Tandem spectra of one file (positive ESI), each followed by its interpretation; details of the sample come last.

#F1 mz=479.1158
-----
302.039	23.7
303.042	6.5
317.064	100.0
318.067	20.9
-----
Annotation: Precursor loses C6H10O5 to 317.064. Formula candidates: C21H23N2O9S+ (96% of fragment height). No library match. Eluted at 3.8 min.

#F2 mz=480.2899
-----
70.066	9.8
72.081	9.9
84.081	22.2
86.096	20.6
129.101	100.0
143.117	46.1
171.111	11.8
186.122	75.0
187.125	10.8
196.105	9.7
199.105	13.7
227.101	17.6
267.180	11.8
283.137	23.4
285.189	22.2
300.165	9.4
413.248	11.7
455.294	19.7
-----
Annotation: Low-mass fragments fit 86.096 C5H12N+, 84.081 C5H10N+, 72.081 C4H10N+, 70.066 C4H8N+. Often a marker: 86.096 (leucine or isoleucine immonium), 84.081 (lysine or pipecolate immonium); isomers are possible. No formula scored well. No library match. Eluted at 3.5 min.

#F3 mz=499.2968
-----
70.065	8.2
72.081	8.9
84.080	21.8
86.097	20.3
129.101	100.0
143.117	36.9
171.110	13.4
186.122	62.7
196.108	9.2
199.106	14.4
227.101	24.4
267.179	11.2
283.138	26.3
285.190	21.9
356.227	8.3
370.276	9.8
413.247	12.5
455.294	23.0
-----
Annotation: Low-mass fragments fit 86.097 C5H12N+, 84.080 C5H10N+, 72.081 C4H10N+, 70.065 C4H8N+. Often a marker: 86.097 (leucine or isoleucine immonium), 84.080 (lysine or pipecolate immonium); isomers are possible. No formula scored well. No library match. Eluted at 3.5 min.

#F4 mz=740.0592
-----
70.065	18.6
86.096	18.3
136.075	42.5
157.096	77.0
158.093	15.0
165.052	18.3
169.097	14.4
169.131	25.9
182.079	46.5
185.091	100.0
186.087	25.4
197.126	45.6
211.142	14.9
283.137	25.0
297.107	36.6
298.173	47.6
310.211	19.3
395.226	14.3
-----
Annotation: Low-mass fragments fit 86.096 C5H12N+, 70.065 C4H8N+. Often a marker: 86.096 (leucine or isoleucine immonium), 70.065 (proline immonium); isomers are possible. No formula scored well. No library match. Eluted at 3.5 min.

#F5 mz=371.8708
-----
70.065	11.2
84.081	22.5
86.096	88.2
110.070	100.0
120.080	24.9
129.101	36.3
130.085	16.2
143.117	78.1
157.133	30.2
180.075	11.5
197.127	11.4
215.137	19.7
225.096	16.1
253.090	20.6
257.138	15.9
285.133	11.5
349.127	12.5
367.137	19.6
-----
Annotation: Low-mass fragments fit 86.096 C5H12N+, 84.081 C5H10N+, 70.065 C4H8N+. Often a marker: 86.096 (leucine or isoleucine immonium), 84.081 (lysine or pipecolate immonium); isomers are possible. No formula scored well. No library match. Eluted at 3.4 min.

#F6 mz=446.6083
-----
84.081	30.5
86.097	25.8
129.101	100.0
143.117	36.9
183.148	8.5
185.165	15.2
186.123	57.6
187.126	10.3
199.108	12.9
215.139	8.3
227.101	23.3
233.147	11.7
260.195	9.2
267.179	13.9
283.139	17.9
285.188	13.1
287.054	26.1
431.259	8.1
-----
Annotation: Low-mass fragments fit 86.097 C5H12N+, 84.081 C5H10N+. Often a marker: 86.097 (leucine or isoleucine immonium), 84.081 (lysine or pipecolate immonium); isomers are possible. No formula scored well. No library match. Eluted at 3.6 min.

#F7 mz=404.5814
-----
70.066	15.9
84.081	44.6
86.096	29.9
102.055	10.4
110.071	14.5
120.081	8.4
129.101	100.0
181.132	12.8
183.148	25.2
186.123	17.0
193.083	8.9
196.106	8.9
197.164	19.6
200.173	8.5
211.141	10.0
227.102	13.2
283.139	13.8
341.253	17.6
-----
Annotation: Low-mass fragments fit 120.081 C8H10N+, 102.055 C4H8NO2+, 86.096 C5H12N+, 84.081 C5H10N+, 70.066 C4H8N+. Often a marker: 86.096 (leucine or isoleucine immonium), 84.081 (lysine or pipecolate immonium), 70.066 (proline immonium); isomers are possible. No formula scored well. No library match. Eluted at 3.5 min.

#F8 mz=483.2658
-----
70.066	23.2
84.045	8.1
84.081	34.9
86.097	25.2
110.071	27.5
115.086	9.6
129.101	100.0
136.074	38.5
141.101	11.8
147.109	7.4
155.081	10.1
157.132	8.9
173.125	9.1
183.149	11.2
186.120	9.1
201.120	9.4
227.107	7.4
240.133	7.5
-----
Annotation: Low-mass fragments fit 115.086 C5H11N2O+, 86.097 C5H12N+, 84.081 C5H10N+, 84.045 C4H6NO+, 70.066 C4H8N+. Often a marker: 86.097 (leucine or isoleucine immonium), 84.081 (lysine or pipecolate immonium), 70.066 (proline immonium); isomers are possible. No formula scored well. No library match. Eluted at 3.4 min.

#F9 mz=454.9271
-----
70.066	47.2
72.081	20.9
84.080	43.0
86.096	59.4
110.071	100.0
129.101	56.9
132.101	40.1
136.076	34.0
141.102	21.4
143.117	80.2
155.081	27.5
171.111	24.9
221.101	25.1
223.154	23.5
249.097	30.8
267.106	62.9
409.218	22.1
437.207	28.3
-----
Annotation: Low-mass fragments fit 86.096 C5H12N+, 84.080 C5H10N+, 72.081 C4H10N+, 70.066 C4H8N+. Often a marker: 86.096 (leucine or isoleucine immonium), 84.080 (lysine or pipecolate immonium), 70.066 (proline immonium); isomers are possible. No formula scored well. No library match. Eluted at 3.4 min.

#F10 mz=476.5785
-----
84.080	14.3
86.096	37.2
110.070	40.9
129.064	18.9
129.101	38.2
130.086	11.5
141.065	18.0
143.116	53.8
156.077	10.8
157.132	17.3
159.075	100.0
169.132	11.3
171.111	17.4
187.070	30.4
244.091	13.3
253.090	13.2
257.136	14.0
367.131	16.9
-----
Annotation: Low-mass fragments fit 86.096 C5H12N+, 84.080 C5H10N+. Often a marker: 86.096 (leucine or isoleucine immonium); isomers are possible. No formula scored well. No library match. Eluted at 3.5 min.

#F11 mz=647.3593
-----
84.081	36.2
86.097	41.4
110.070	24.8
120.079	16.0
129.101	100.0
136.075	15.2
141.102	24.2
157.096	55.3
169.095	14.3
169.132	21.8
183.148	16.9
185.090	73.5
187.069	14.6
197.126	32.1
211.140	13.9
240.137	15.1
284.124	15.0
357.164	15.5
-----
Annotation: Low-mass fragments fit 86.097 C5H12N+, 84.081 C5H10N+. Often a marker: 86.097 (leucine or isoleucine immonium), 84.081 (lysine or pipecolate immonium); isomers are possible. No formula scored well. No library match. Eluted at 3.5 min.

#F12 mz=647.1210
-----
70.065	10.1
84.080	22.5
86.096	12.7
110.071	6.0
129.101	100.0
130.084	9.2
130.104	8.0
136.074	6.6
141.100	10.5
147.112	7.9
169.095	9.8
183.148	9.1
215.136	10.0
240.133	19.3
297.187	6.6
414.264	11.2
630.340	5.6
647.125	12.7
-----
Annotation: Low-mass fragments fit 86.096 C5H12N+, 84.080 C5H10N+, 70.065 C4H8N+. Often a marker: 84.080 (lysine or pipecolate immonium); isomers are possible. No formula scored well. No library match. Eluted at 3.4 min.

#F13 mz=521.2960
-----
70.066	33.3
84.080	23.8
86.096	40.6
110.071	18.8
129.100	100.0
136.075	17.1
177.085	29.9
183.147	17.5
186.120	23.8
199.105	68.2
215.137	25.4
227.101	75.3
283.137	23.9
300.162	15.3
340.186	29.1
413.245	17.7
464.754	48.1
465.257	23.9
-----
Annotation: Low-mass fragments fit 86.096 C5H12N+, 84.080 C5H10N+, 70.066 C4H8N+. Often a marker: 86.096 (leucine or isoleucine immonium), 84.080 (lysine or pipecolate immonium), 70.066 (proline immonium); isomers are possible. No formula scored well. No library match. Eluted at 3.5 min.

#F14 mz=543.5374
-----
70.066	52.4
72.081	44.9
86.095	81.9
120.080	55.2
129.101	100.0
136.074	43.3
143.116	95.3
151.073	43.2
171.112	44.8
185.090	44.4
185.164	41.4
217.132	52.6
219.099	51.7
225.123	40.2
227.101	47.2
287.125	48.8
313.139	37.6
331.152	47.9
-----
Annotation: Low-mass fragments fit 72.081 C4H10N+, 70.066 C4H8N+. Often a marker: 70.066 (proline immonium); isomers are possible. No formula scored well. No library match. Eluted at 3.6 min.

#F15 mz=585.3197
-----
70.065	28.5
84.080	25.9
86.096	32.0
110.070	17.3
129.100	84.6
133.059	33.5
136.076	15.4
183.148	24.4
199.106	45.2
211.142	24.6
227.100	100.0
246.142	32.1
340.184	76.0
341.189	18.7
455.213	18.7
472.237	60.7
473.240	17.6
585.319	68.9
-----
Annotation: Low-mass fragments fit 86.096 C5H12N+, 84.080 C5H10N+, 70.065 C4H8N+. Often a marker: 86.096 (leucine or isoleucine immonium), 84.080 (lysine or pipecolate immonium), 70.065 (proline immonium); isomers are possible. No formula scored well. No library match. Eluted at 3.4 min.

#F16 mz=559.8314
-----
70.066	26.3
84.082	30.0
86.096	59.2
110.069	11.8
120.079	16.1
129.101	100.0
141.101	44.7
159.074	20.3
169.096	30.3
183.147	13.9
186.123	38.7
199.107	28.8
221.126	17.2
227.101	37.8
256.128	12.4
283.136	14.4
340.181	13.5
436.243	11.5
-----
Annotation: Low-mass fragments fit 86.096 C5H12N+, 84.082 C5H10N+, 70.066 C4H8N+. Often a marker: 86.096 (leucine or isoleucine immonium), 84.082 (lysine or pipecolate immonium), 70.066 (proline immonium); isomers are possible. No formula scored well. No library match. Eluted at 3.8 min.

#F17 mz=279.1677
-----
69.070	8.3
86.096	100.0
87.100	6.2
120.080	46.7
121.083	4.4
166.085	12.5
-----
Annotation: Low-mass fragments fit 86.096 C5H12N+, 69.070 C5H9+. Often a marker: 86.096 (leucine or isoleucine immonium); isomers are possible. No formula scored well. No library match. Eluted at 3.4 min.

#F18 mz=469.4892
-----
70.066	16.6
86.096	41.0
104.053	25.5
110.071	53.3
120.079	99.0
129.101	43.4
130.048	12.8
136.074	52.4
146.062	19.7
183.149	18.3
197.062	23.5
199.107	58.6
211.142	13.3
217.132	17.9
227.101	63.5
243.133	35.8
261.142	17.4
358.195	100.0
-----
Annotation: Low-mass fragments fit 86.096 C5H12N+, 70.066 C4H8N+. Often a marker: 86.096 (leucine or isoleucine immonium), 70.066 (proline immonium); isomers are possible. No formula scored well. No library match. Eluted at 3.6 min.

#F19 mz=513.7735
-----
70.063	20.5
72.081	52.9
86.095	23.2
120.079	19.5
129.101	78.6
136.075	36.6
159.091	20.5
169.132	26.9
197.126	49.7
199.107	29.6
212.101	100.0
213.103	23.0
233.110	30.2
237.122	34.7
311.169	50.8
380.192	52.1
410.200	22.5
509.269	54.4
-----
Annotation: Low-mass fragments fit 72.081 C4H10N+. No formula scored well. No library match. Eluted at 3.5 min.

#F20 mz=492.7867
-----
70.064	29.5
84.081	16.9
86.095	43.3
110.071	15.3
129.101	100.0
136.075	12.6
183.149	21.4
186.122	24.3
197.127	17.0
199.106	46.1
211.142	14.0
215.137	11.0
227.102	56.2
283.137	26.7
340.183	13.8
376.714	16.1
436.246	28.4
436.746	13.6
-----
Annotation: Low-mass fragments fit 84.081 C5H10N+, 70.064 C4H8N+. Often a marker: 84.081 (lysine or pipecolate immonium), 70.064 (proline immonium); isomers are possible. No formula scored well. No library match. Eluted at 3.5 min.

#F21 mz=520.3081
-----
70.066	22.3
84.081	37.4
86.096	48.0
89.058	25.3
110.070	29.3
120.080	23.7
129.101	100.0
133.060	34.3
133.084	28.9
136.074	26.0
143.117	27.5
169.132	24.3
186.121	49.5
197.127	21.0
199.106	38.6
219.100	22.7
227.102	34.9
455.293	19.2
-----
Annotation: Low-mass fragments fit 86.096 C5H12N+, 84.081 C5H10N+, 70.066 C4H8N+. Often a marker: 86.096 (leucine or isoleucine immonium), 84.081 (lysine or pipecolate immonium), 70.066 (proline immonium); isomers are possible. No formula scored well. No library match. Eluted at 3.5 min.

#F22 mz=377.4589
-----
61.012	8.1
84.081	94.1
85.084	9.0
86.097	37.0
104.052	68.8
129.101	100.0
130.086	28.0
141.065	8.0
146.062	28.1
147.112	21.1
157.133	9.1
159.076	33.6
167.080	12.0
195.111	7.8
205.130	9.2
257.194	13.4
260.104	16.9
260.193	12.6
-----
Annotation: Low-mass fragments fit 86.097 C5H12N+, 84.081 C5H10N+. Often a marker: 86.097 (leucine or isoleucine immonium), 84.081 (lysine or pipecolate immonium); isomers are possible. No formula scored well. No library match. Eluted at 3.7 min.

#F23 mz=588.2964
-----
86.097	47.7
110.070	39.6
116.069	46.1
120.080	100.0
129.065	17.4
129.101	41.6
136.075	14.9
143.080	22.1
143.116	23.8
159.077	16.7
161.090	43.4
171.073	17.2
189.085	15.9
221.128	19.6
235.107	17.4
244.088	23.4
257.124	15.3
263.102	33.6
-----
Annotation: Low-mass fragments fit 86.097 C5H12N+. Often a marker: 86.097 (leucine or isoleucine immonium); isomers are possible. No formula scored well. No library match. Eluted at 3.8 min.

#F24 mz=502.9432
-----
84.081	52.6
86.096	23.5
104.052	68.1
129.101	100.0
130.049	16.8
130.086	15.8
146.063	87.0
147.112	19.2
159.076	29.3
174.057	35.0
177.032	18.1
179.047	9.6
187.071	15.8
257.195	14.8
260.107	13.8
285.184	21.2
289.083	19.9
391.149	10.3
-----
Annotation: Low-mass fragments fit 86.096 C5H12N+, 84.081 C5H10N+. Often a marker: 86.096 (leucine or isoleucine immonium), 84.081 (lysine or pipecolate immonium); isomers are possible. No formula scored well. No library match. Eluted at 3.7 min.

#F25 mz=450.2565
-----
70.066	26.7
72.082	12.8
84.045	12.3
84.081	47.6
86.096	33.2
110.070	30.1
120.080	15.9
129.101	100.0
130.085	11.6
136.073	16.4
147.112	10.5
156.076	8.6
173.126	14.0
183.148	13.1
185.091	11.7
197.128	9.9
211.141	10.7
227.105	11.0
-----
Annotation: Low-mass fragments fit 86.096 C5H12N+, 84.081 C5H10N+, 84.045 C4H6NO+, 72.082 C4H10N+, 70.066 C4H8N+. Often a marker: 86.096 (leucine or isoleucine immonium), 84.081 (lysine or pipecolate immonium), 70.066 (proline immonium); isomers are possible. No formula scored well. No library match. Eluted at 3.4 min.

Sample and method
Source given for the study: food metagenome
Acquired on: maXis
Preparation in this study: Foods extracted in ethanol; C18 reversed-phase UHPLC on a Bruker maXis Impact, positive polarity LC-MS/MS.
Dose: 10x dilution
Extract: ethanol
Method: C18 RP-UHPLC, positive mode, maXis Impact
Material: food
Project: FOOD Project - Plate 1
